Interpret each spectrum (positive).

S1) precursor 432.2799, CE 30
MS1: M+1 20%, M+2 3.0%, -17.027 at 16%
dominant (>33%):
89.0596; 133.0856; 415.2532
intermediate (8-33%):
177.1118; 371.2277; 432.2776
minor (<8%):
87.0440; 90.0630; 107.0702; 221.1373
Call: [M+NH4]+ of C18H38O10, probably Nonaethylene glycol, OCCOCCOCCOCCOCCOCCOCCOCCOCCO. Likely class: Organooxygen compounds. Confidence 0.87. tR 347 s.
Structure candidates for C18H38O10 [M+NH4]+, most likely first: 0.87 Nonaethylene glycol, OCCOCCOCCOCCOCCOCCOCCOCCOCCO | 0.13 not listed
Fragment ions: 87.0440 = C4H7O2+ | 89.0596 = C4H9O2+ (piece *CCOCCO) | 177.1118 = C8H17O4+ (piece *CCOCCOCCOCCO) | 371.2277 = C16H35O9+ (piece *OCCOCCOCCOCCOCCOCCOCCOCCO) | 415.2532 = C18H39O10+ (loss of NH3) | 432.2776 = C18H42NO10+ precursor

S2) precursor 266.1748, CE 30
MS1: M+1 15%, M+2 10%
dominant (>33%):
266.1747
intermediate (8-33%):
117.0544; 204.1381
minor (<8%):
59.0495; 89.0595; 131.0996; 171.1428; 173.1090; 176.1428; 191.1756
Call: Tentative composition C15H24NO3+. Confidence 0.80. tR 346 s.
Fragment ions: 59.0495 = C3H7O+ | 117.0544 = C5H9O3+ (loss of C10H15N) | 176.1428 = C12H18N+ (loss of C3H6O3) | 204.1381 = C13H18NO+ (loss of C2H6O2) | 266.1747 = C15H24NO3+ precursor

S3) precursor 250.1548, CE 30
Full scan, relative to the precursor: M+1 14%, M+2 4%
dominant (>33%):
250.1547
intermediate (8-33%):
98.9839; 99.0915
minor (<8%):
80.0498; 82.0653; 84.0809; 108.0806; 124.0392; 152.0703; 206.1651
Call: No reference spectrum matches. No formula scored well. Precursor loses CO2 to 206.1651. Small ions: 152.0703 C8H10NO2+, 124.0392 C6H6NO2+, 108.0806 C7H10N+, 99.0915 C5H11N2+, 84.0809 C5H10N+, 82.0653 C5H8N+, 80.0498 C5H6N+. tR 348 s.

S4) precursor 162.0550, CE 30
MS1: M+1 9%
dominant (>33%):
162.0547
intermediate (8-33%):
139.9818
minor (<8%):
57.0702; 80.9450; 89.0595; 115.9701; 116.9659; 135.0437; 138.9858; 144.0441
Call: Tentative composition C9H8NO2+. This ion alone may not settle the call. tR 361 s.

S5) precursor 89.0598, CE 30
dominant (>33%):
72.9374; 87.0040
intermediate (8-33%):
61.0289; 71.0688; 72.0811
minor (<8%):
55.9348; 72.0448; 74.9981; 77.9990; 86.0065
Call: The ion is C4H9O2+. A better scan would help confirm this. Some main peaks are unassigned, so the spectrum may be mixed. The spectrum may be mixed. tR 351 s.

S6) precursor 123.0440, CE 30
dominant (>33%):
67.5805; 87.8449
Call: Tentative composition C7H7O2+. Possibly formed in the source. Some main peaks are unassigned, so the spectrum may be mixed. The spectrum may be mixed. tR 361 s.

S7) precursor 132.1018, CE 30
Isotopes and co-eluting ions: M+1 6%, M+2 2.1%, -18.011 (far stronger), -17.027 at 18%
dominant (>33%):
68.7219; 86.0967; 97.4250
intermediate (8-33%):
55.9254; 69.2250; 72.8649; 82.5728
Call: The ion is C6H14NO2+. A better scan would help confirm this. Some main peaks are unassigned, so the spectrum may be mixed. tR 364 s.

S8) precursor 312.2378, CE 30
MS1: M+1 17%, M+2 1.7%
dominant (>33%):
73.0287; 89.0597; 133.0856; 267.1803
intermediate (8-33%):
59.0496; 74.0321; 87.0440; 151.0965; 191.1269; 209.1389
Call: Tentative composition C14H34NO6+. Confidence 0.67. tR 358 s.
Fragment ions: 59.0496 = C3H7O+ | 73.0287 = C3H5O2+ | 87.0440 = C4H7O2+ | 89.0597 = C4H9O2+ | 151.0965 = C6H15O4+ (loss of C8H19NO2) | 209.1389 = C9H21O5+ (loss of C5H13NO) | 267.1803 = C12H27O6+ (loss of C2H7N)

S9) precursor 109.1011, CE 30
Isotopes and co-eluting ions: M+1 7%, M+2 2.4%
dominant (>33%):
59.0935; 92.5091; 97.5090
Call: The ion is C8H13+. Possibly formed in the source. Some main peaks are unassigned, so the spectrum may be mixed. tR 362 s.

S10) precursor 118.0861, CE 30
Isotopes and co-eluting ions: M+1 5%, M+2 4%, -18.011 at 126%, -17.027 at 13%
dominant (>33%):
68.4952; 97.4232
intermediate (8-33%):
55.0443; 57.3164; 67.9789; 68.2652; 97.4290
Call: Tentative composition C5H12NO2+. A better scan would help confirm this. Some main peaks are unassigned, so the spectrum may be mixed. tR 360 s.

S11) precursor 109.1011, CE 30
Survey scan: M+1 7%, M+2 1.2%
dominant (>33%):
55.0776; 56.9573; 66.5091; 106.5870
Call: Tentative composition C8H13+. Possibly formed in the source. Some main peaks are unassigned, so the spectrum may be mixed. tR 347 s.

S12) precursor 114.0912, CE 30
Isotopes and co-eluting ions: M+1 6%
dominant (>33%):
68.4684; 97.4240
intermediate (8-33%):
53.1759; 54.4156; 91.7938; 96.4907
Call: Tentative composition C6H12NO+. A better scan would help confirm this. Some main peaks are unassigned, so the spectrum may be mixed. tR 347 s.

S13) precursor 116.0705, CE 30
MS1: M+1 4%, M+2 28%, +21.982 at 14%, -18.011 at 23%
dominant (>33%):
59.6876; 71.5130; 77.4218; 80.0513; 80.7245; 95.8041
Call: Tentative composition C5H10NO2+. A better scan would help confirm this. Some main peaks are unassigned, so the spectrum may be mixed. tR 355 s.

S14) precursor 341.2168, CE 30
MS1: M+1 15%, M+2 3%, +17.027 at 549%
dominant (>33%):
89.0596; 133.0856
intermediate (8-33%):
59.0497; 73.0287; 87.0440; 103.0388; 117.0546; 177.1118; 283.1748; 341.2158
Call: C15H33O8+; most likely C15H32O8 as [M+H]+. No structure assigned. Likely class: Organooxygen compounds. Confidence 0.85. tR 364 s.
Structure candidates for C15H32O8 [M+H]+, most likely first: 0.13 CC(O)COCCOCCOCCOCCOCCOCCO | 0.09 OCCCOCCOCCOCCOCCOCCOCCO | 0.08 COCCOCCOCCOCCOCCOCCOCCO | 0.06 CC(CO)OCCOCCOCCOCCOCCOCCO (in silico) | 0.64 not listed
Fragment ions: 59.0497 = C3H7O+ | 73.0287 = C3H5O2+ | 87.0440 = C4H7O2+ | 89.0596 = C4H9O2+ | 103.0388 = C4H7O3+ | 117.0546 = C5H9O3+ | 177.1118 = C8H17O4+ (loss of C7H16O4) | 283.1748 = C12H27O7+ (loss of C3H6O) | 341.2158 = C15H33O8+ precursor

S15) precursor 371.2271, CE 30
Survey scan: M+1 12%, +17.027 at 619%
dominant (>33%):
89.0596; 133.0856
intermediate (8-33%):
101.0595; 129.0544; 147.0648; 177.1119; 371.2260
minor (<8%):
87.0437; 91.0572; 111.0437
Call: [M+H]+ of C16H34O9, probably Octaethylene glycol, OCCOCCOCCOCCOCCOCCOCCOCCO. Likely class: Organooxygen compounds. Confidence 0.88. tR 344 s.
Structure candidates for C16H34O9 [M+H]+, most likely first: 0.88 Octaethylene glycol, OCCOCCOCCOCCOCCOCCOCCOCCO | 0.12 not listed
Fragment ions: 87.0437 = C4H7O2+ | 89.0596 = C4H9O2+ (piece *CCOCCO) | 101.0595 = C5H9O2+ | 111.0437 = C6H7O2+ | 129.0544 = C6H9O3+ | 147.0648 = C6H11O4+ | 177.1119 = C8H17O4+ (piece *CCOCCOCCOCCO) | 371.2260 = C16H35O9+ precursor

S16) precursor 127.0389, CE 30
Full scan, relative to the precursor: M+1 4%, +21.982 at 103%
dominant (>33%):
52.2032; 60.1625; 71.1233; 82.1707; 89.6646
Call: Tentative composition C6H7O3+. This ion alone may not settle the call. Some main peaks are unassigned, so the spectrum may be mixed. tR 358 s.

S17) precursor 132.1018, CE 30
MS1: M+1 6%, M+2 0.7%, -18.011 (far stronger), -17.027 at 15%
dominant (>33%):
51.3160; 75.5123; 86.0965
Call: C6H14NO2+; most likely C6H13NO2 as [M+H]+. No structure assigned. Likely class: Carboxylic acids and derivatives. A better scan would help confirm this. Confidence 0.71. tR 348 s.
Structure candidates for C6H13NO2 [M+H]+, most likely first: 0.25 Isoleucine, CCC(C)C(N)C(=O)O | 0.06 Leucine, CC(C)CC(N)C(=O)O | 0.69 not listed
Fragment ions: 86.0965 = C5H12N+ (loss of CH2O2)

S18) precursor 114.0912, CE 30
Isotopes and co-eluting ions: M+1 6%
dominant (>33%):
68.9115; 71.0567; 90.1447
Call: Tentative composition C6H12NO+. A better scan would help confirm this. Some main peaks are unassigned, so the spectrum may be mixed. tR 363 s.

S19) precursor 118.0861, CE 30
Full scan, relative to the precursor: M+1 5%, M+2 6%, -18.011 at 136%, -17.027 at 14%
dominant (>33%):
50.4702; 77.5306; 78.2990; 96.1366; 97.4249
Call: Tentative composition C5H12NO2+. A better scan would help confirm this. Some main peaks are unassigned, so the spectrum may be mixed. tR 344 s.

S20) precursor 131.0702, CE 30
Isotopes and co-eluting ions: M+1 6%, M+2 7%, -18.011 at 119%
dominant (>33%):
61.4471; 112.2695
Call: Tentative composition C6H11O3+. A better scan would help confirm this. Some main peaks are unassigned, so the spectrum may be mixed. tR 355 s.

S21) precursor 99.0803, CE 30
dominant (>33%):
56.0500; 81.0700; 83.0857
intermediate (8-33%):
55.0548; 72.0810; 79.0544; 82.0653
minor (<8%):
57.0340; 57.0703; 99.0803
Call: The ion is C6H11O+. The spectrum may be mixed. tR 351 s.

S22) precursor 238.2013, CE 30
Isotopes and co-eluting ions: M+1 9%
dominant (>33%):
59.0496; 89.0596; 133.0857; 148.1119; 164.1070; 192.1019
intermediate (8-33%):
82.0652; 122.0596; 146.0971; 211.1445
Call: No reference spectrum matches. No formula scored well. tR 356 s.

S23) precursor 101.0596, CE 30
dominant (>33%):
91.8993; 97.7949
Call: Tentative composition C5H9O2+. Possibly formed in the source. Some main peaks are unassigned, so the spectrum may be mixed. The spectrum may be mixed. tR 353 s.

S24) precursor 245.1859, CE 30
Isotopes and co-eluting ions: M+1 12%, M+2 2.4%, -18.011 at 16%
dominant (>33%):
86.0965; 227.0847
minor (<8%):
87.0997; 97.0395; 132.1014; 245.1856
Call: [M+H]+ of C12H24N2O3; a weak lead is H-Leu-Ile-OH, CCC(C)C(NC(=O)C(N)CC(C)C)C(=O)O or something close to it. Likely class: Carboxylic acids and derivatives. A better scan would help confirm this. Confidence 0.54. tR 355 s.
Fragment ions: 86.0965 = C5H12N+ (loss of C7H13NO3) | 245.1856 = C12H25N2O3+ precursor

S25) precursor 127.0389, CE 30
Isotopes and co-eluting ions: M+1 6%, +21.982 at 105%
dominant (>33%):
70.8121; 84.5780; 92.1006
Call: Tentative composition C6H7O3+. This ion alone may not settle the call. Some main peaks are unassigned, so the spectrum may be mixed. tR 343 s.

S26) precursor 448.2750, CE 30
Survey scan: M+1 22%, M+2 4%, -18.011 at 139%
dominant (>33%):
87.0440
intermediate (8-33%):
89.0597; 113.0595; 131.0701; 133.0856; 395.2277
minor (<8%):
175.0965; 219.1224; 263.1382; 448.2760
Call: Tentative composition C18H42NO11+. Confidence 0.66. tR 356 s.
Fragment ions: 87.0440 = C4H7O2+ | 89.0597 = C4H9O2+ | 113.0595 = C6H9O2+ | 131.0701 = C6H11O3+ | 175.0965 = C8H15O4+ | 219.1224 = C10H19O5+ | 395.2277 = C18H35O9+ (loss of 2 H2O + NH3) | 448.2760 = C18H42NO11+ precursor

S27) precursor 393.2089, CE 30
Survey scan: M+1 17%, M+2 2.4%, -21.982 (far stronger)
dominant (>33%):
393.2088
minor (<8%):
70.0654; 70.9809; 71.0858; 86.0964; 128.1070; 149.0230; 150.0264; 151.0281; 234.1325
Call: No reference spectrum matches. No formula scored well. Small ions: 128.1070 C7H14NO+, 86.0964 C5H12N+, 71.0858 C5H11+, 70.0654 C4H8N+. Commonly read as 86.0964 (leucine or isoleucine immonium), 70.0654 (proline immonium), though other structures fit. tR 352 s.

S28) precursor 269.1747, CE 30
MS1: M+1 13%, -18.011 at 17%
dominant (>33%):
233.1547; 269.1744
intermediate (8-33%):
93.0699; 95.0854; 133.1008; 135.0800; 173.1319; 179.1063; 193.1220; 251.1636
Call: C15H25O4+; most likely C15H24O4 as [M+H]+. No structure assigned. Confidence 0.87. tR 350 s.
Structure candidates for C15H24O4 [M+H]+, most likely first: 0.10 Deoxydihydro-artemisinin, CC1CCC2C(C)C(O)OC3OC4(C)CCC1C32O4 | 0.03 CC1CCC2C(C)COC3OC4(C)CCC1C32OO4 | 0.87 not listed
Fragment ions: 93.0699 = C7H9+ (loss of C8H16O4) | 95.0854 = C7H11+ (loss of C8H14O4) | 135.0800 = C9H11O+ (loss of C6H14O3) | 173.1319 = C13H17+ (loss of C2H8O4) | 179.1063 = C11H15O2+ (loss of C4H10O2) | 193.1220 = C12H17O2+ (loss of C3H8O2) | 251.1636 = C15H23O3+ (loss of H2O) | 269.1744 = C15H25O4+ precursor

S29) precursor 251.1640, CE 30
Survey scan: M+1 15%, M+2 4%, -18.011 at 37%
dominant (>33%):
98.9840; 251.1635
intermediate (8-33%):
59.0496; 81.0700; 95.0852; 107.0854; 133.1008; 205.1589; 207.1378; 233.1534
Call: The ion is C15H23O3+. Confidence 1.00. tR 356 s.
Fragment ions: 59.0496 = C3H7O+ (loss of C12H16O2) | 81.0700 = C6H9+ (loss of C9H14O3) | 95.0852 = C7H11+ (loss of C8H12O3) | 107.0854 = C8H11+ (loss of C7H12O3) | 205.1589 = C14H21O+ (loss of CH2O2) | 207.1378 = C13H19O2+ (loss of C2H4O) | 233.1534 = C15H21O2+ (loss of H2O) | 251.1635 = C15H23O3+ precursor

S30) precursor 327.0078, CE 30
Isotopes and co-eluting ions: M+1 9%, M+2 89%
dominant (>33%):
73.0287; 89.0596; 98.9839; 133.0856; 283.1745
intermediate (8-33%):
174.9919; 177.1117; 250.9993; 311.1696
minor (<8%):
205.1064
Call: Tentative composition C9H19Cl3O4P+. A better scan would help confirm this. tR 361 s.

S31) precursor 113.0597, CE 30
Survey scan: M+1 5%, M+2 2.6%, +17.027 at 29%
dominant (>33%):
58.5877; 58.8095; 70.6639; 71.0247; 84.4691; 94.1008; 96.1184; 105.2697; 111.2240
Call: Tentative composition C6H9O2+. Some main peaks are unassigned, so the spectrum may be mixed. tR 351 s.

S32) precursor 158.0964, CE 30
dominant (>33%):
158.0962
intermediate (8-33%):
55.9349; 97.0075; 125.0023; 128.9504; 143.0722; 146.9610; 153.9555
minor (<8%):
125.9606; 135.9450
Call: The ion is C11H12N+. Possibly formed in the source. Some main peaks are unassigned, so the spectrum may be mixed. The spectrum may be mixed. tR 357 s.

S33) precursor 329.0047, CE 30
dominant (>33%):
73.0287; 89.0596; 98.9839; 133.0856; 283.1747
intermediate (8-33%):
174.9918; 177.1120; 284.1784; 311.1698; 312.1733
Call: Tentative composition C9H19Cl3O4P+. The selected precursor is its M+2 isotope peak. The spectrum may be mixed. tR 361 s.

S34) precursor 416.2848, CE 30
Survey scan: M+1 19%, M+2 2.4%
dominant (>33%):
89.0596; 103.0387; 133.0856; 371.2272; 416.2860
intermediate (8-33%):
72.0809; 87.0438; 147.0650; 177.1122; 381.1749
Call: C18H42NO9+; most likely C18H38O9 as [M+NH4]+. No structure assigned. Likely class: Organooxygen compounds. Confidence 0.80. tR 345 s.
Structure candidates for C18H38O9 [M+NH4]+, most likely first: 0.41 3,6,9,12,15,18,21,24-octaoxahexacosan-1-ol, CCOCCOCCOCCOCCOCCOCCOCCOCCO | 0.59 not listed
Fragment ions: 87.0438 = C4H7O2+ | 89.0596 = C4H9O2+ | 103.0387 = C4H7O3+ | 147.0650 = C6H11O4+ | 177.1122 = C8H17O4+ | 371.2272 = C16H35O9+ (loss of C2H7N) | 416.2860 = C18H42NO9+ precursor

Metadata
MS platform: Thermo Scientific Q Exactive Plus
